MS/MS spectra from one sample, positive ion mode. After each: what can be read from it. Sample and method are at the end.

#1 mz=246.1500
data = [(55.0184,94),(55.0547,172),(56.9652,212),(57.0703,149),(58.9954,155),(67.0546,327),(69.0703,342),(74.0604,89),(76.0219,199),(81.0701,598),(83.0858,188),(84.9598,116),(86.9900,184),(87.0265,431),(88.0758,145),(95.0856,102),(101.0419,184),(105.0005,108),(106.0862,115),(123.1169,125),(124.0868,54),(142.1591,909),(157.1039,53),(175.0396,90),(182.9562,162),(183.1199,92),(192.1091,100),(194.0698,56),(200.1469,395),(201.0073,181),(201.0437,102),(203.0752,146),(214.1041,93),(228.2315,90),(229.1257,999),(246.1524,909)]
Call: By mass alone: 123.1169 C9H15+, 95.0856 C7H11+, 88.0758 C4H10NO+, 83.0858 C6H11+, 81.0701 C6H9+, 74.0604 C3H8NO+, 69.0703 C5H9+, 67.0546 C5H7+, 57.0703 C4H9+, 55.0547 C4H7+, 55.0184 C3H3O+. RT 4.4 min.

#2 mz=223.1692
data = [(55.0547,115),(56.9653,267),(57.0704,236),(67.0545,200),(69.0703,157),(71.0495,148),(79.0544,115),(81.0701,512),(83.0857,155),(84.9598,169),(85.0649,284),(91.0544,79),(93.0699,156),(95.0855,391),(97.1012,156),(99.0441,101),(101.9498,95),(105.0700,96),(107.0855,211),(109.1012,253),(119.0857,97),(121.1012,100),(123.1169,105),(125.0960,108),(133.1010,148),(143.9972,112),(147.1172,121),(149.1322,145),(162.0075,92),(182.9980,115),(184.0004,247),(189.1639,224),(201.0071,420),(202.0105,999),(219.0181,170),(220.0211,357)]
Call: Ion formula C14H23O2+; adduct and structure open. RT 4.4 min.
Candidates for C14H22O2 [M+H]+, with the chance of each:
0.11 Rishitin, C=C(C)C1CCC2=C(C1)C(C)C(O)C(O)C2
0.04 C=C(C)C(=O)OC1CC2CCC1(C)C2(C)C
0.03 C=C(C)C=CC12OC1(C)CC(O)CC2(C)C
0.82 something else
Assigned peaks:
55.0547 C4H7+
57.0704 C4H9+
67.0545 C5H7+
69.0703 C5H9+
71.0495 C4H7O+
79.0544 C6H7+
81.0701 C6H9+
83.0857 C6H11+
85.0649 C5H9O+
91.0544 C7H7+
93.0699 C7H9+
95.0855 C7H11+
97.1012 C7H13+
99.0441 C5H7O2+
105.0700 C8H9+
107.0855 C8H11+
109.1012 C8H13+
119.0857 C9H11+
121.1012 C9H13+
123.1169 C9H15+
125.0960 C8H13O+ (loss of C6H10O)
133.1010 C10H13+ (loss of C4H10O2)
147.1172 C11H15+ (loss of C3H8O2)
149.1322 C11H17+ (loss of C3H6O2)

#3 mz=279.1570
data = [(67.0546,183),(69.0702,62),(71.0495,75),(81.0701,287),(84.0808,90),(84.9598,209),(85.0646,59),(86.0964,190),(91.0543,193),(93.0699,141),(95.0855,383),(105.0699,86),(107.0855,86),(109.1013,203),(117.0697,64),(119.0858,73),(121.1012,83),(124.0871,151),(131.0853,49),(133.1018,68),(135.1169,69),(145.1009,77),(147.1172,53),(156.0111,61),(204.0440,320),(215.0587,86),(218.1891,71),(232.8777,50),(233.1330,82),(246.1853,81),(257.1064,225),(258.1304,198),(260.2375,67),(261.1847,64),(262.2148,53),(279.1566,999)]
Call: By mass alone: 145.1009 C11H13+, 135.1169 C10H15+, 131.0853 C10H11+, 121.1012 C9H13+, 117.0697 C9H9+, 109.1013 C8H13+, 107.0855 C8H11+, 95.0855 C7H11+, 93.0699 C7H9+, 86.0964 C5H12N+, 84.0808 C5H10N+, 81.0701 C6H9+, 71.0495 C4H7O+, 69.0702 C5H9+, 67.0546 C5H7+. Commonly read as 86.0964 (leucine or isoleucine immonium), 84.0808 (lysine or pipecolate immonium), though other structures fit. RT 4.4 min.

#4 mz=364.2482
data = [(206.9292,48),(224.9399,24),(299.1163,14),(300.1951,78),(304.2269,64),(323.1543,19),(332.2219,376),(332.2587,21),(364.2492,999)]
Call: C21H34NO4+; most likely C21H33NO4 as [M+H]+. No structure assigned. RT 4.4 min.
Assigned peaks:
300.1951 C19H26NO2+ (loss of C2H8O2)
304.2269 C19H30NO2+ (loss of C2H4O2)
332.2219 C20H30NO3+ (loss of CH4O)
364.2492 precursor

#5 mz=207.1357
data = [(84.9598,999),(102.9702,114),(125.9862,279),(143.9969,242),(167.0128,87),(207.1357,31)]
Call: Ion formula C11H20NaO2+; adduct and structure open. This ion alone may not settle the call. Much of the strong signal is not assigned to this ion. RT 4.4 min.

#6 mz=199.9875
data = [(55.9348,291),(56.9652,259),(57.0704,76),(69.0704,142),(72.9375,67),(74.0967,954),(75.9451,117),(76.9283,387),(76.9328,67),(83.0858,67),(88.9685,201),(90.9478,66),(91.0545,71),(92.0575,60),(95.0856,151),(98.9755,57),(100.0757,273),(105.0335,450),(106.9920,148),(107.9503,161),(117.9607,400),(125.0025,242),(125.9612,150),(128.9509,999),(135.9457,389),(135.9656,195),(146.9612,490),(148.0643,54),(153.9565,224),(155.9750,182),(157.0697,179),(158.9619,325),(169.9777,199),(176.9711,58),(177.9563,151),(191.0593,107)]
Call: Likely inorganic or metal-containing ion. RT 4.4 min.

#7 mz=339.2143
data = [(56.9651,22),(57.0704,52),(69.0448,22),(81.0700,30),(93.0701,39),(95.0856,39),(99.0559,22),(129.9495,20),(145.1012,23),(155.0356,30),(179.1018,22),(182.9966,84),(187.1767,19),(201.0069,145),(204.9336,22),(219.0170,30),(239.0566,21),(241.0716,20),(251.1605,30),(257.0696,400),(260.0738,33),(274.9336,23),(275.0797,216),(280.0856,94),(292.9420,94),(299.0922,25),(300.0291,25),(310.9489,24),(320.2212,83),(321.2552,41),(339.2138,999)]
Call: By mass alone: 145.1012 C11H13+, 99.0559 C4H7N2O+, 95.0856 C7H11+, 93.0701 C7H9+, 81.0700 C6H9+, 69.0448 C3H5N2+, 57.0704 C4H9+. RT 4.4 min.

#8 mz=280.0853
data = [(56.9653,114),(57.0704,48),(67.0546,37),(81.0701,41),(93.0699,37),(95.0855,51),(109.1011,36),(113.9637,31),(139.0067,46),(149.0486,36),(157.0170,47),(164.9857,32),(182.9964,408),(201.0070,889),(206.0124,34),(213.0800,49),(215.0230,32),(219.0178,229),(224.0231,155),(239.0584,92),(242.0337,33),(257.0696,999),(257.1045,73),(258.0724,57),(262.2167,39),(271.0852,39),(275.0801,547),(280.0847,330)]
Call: Likely metal adduct ion. RT 4.4 min.

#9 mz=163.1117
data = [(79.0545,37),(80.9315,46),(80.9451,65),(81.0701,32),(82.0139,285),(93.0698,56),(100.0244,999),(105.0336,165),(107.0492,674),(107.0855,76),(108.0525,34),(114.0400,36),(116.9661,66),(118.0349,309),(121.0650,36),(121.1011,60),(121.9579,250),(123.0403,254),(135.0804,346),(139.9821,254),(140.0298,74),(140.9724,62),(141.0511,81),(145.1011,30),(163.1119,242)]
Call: Tentative composition C11H15O+. Much of the strong signal is not assigned to this ion. RT 4.4 min.

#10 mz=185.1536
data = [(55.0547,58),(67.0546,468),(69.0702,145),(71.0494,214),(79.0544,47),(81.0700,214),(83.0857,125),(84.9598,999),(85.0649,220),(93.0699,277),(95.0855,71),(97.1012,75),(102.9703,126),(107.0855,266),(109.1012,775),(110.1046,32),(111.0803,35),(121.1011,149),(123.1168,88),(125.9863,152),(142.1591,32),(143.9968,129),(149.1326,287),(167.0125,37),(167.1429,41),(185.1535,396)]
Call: Ion formula C11H21O2+; adduct and structure open. RT 4.4 min.
Candidates, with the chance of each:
0.11 undecane-2,10-dione, CC(=O)CCCCCCCC(C)=O as [M+H]+
0.04 4,6-dihydroxy-9-methyldecan-2-one, CC(=O)CC(O)CC(O)CCC(C)C as [M+H-H2O]+
0.85 something else
Assigned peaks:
55.0547 C4H7+
67.0546 C5H7+
69.0702 C5H9+
71.0494 C4H7O+
79.0544 C6H7+
81.0700 C6H9+
83.0857 C6H11+
85.0649 C5H9O+
93.0699 C7H9+ (loss of C4H12O2)
95.0855 C7H11+ (loss of C4H10O2)
97.1012 C7H13+ (loss of C4H8O2)
107.0855 C8H11+ (loss of C3H10O2)
109.1012 C8H13+ (loss of C3H8O2)
121.1011 C9H13+ (loss of C2H8O2)
123.1168 C9H15+ (loss of C2H6O2)
149.1326 C11H17+ (loss of 2 H2O)
167.1429 C11H19O+ (loss of H2O)
185.1535 precursor

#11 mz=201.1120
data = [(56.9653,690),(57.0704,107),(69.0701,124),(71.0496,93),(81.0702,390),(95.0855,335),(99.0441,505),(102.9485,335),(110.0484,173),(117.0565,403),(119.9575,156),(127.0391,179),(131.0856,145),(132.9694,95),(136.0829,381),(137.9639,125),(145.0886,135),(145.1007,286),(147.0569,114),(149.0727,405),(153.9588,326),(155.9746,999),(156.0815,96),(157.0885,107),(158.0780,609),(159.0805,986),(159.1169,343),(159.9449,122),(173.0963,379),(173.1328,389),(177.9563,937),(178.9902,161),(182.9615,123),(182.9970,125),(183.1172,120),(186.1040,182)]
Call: Tentative composition C10H17O4+. Much of the strong signal is not assigned to this ion. RT 4.4 min.

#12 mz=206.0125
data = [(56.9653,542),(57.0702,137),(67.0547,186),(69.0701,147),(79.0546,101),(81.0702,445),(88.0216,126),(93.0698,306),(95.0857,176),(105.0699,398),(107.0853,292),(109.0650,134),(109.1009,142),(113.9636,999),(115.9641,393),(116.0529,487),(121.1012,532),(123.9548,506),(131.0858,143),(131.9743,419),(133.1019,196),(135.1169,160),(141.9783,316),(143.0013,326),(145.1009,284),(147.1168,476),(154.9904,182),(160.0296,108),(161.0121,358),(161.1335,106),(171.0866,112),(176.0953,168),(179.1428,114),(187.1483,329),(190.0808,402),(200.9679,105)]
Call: By mass alone: 67.0547 C5H7+. RT 4.5 min.

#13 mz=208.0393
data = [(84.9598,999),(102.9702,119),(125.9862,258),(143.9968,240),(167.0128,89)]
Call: Reads as calcium adduct ion (CaC7H10N3O2+). RT 4.4 min.

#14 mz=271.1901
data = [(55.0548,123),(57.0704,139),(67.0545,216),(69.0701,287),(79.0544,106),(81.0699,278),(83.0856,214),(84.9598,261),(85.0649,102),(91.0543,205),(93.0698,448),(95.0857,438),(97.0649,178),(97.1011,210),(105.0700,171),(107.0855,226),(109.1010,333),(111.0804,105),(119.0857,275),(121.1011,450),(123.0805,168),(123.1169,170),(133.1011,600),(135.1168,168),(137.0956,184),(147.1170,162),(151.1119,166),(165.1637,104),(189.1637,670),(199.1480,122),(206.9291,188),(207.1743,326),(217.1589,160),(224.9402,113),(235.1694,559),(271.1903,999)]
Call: C15H27O4+; most likely C15H26O4 as [M+H]+. No structure assigned. Likely class: Fatty Acyls. RT 4.4 min.
Assigned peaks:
55.0548 C4H7+
57.0704 C4H9+
67.0545 C5H7+
69.0701 C5H9+
79.0544 C6H7+
81.0699 C6H9+
83.0856 C6H11+
85.0649 C5H9O+
91.0543 C7H7+
93.0698 C7H9+
95.0857 C7H11+
97.0649 C6H9O+
97.1011 C7H13+
105.0700 C8H9+
107.0855 C8H11+
109.1010 C8H13+
111.0804 C7H11O+
119.0857 C9H11+
121.1011 C9H13+
123.0805 C8H11O+
123.1169 C9H15+
133.1011 C10H13+
135.1168 C10H15+
137.0956 C9H13O+
147.1170 C11H15+
151.1119 C10H15O+
165.1637 C12H21+
189.1637 C14H21+ (loss of CH6O4)
199.1480 C15H19+ (loss of H8O4)
207.1743 C14H23O+ (loss of CH2O2 + H2O)
217.1589 C15H21O+ (loss of 3 H2O)
235.1694 C15H23O2+ (loss of 2 H2O)
271.1903 precursor

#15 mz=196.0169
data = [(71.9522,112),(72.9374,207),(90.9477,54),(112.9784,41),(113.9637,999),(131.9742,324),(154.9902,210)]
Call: Likely inorganic or metal-containing ion. RT 4.4 min.

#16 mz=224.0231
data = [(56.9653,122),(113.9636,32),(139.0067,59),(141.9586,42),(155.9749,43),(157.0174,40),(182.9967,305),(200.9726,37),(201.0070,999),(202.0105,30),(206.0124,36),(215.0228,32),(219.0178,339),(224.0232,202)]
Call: Likely inorganic or metal-containing ion. A better scan would help confirm this. RT 4.4 min.

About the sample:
Organism or sample type: Mus musculus
Acquired on: Q Exactive
Sample: method: C18 reverse phase, positive mode, Q Exactive; extract: methanol-water (4:1); health: healthy; treatment: control (no sleep deprivation); strain: C57BL/6N; material: serum
Title: ONR Primary - plasma
